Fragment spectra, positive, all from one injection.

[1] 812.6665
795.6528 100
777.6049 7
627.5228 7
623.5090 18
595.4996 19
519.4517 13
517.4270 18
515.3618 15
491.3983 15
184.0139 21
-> Best ion formula, uncertain: C51H90NO6+. This scan alone may not settle the call. Retention time: 65.8 min.

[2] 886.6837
869.6067 50
851.6689 11 C57H89NO4+•
669.4725 19 C44H63NO4+•
613.4283 5
575.5106 5
567.4030 100
565.4586 5 C38H61O3+
541.4049 81
311.1719 6
257.1191 18 C19H15N+•
-> Composition C57H92NO6+; not identified further. Likely class: Glycerolipids. This scan alone may not settle the call. Retention time: 65.8 min.

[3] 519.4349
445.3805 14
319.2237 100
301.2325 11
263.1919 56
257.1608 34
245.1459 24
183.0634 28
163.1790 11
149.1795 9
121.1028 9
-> Composition C33H59O4+; not identified further. This scan alone may not settle the call. Retention time: 65.8 min.

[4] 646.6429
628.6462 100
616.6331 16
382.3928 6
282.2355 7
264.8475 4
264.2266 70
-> Composition C43H84NO2+; not identified further. This scan alone may not settle the call. Some main peaks are unassigned, so the spectrum may be mixed. Retention time: 65.9 min.

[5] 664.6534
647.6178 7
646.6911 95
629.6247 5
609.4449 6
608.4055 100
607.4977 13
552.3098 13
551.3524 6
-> Composition C43H86NO3+; not identified further. This scan alone may not settle the call. Some main peaks are unassigned, so the spectrum may be mixed. Retention time: 65.9 min.

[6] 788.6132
771.6342 100
770.8281 8
753.7035 6
647.5995 10
599.4793 39
573.4518 13
517.4004 12 C29H58O5P+
491.3929 59
468.4815 8
183.9553 82
-> Best ion formula, uncertain: C44H87NO8P+. This scan alone may not settle the call. Retention time: 66.2 min.

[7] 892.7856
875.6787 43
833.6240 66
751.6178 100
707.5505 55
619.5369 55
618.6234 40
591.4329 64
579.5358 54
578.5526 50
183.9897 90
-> Best ion formula, uncertain: C55H106NO7+. This scan alone may not settle the call. Some main peaks are unassigned, so the spectrum may be mixed. Retention time: 66.2 min.

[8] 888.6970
871.6836 100
853.7859 10
671.5038 15
621.5472 21
591.5519 12
589.5323 11 C42H69O+
569.4585 73
567.4449 25 C33H61NO6+•
543.4233 83 C34H57NO4+•
541.4474 11 C35H59NO3+•
-> Best ion formula, uncertain: C57H94NO6+. Retention time: 66.3 min.

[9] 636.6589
618.6495 42 C42H84NO+ loss of H2O
368.3857 30 C24H50NO+
286.3083 14 C18H40NO+
268.2976 100 C18H38N+
-> [M+H]+ of C42H85NO2; a weak lead is N-[(2S,3R)-3-hydroxyoctadecan-2-yl]tetracosanamide, CCCCCCCCCCCCCCCCCCCCCCCC(=O)NC(C)C(O)CCCCCCCCCCCCCCC or something close to it. Retention time: 66.5 min.
Possible structures for C42H85NO2 [M+H]+ (probability): N-[(2S,3R)-3-hydroxyoctadecan-2-yl]tetracosanamide, CCCCCCCCCCCCCCCCCCCCCCCC(=O)NC(C)C(O)CCCCCCCCCCCCCCC (0.53) | N-(1-hydroxyoctadecan-2-yl)tetracosanamide, CCCCCCCCCCCCCCCCCCCCCCCC(=O)NC(CO)CCCCCCCCCCCCCCCC (0.05) | not listed (0.42)

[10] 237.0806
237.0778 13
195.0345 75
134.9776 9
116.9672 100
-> Likely calcium adduct ion: CaC8H21O3S+. Retention time: 66.5 min.

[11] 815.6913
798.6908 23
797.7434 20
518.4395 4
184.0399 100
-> Best ion formula, uncertain: C51H92NO6+. The selected precursor is its M+1 isotope peak. Retention time: 66.6 min.

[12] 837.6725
778.6025 39 C44H86NNaO6P+ loss of C3H9N
654.6105 100 C42H81NNaO2+ loss of C5H14NO4P
184.0717 6
146.9805 12 C2H5NaO4P+
-> Probably SM 42:1;O2, C47H95N2O6P, as [M+Na]+. Retention time: 66.6 min.

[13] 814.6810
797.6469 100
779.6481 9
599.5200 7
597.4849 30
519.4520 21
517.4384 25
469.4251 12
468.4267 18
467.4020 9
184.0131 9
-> Composition C51H92NO6+; not identified further. This scan alone may not settle the call. Retention time: 66.6 min.

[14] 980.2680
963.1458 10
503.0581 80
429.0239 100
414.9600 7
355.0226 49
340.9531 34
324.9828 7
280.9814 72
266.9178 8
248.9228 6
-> Likely siloxane background ion. This scan alone may not settle the call. Retention time: 66.6 min.

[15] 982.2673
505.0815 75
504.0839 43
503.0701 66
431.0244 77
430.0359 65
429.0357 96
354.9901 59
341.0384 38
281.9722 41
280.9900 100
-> Likely siloxane background ion. This scan alone may not settle the call. Retention time: 66.6 min.

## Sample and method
Species: Mus musculus
Strain: C57BL/6J
Method: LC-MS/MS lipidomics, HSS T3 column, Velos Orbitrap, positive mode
Material: lung
Study: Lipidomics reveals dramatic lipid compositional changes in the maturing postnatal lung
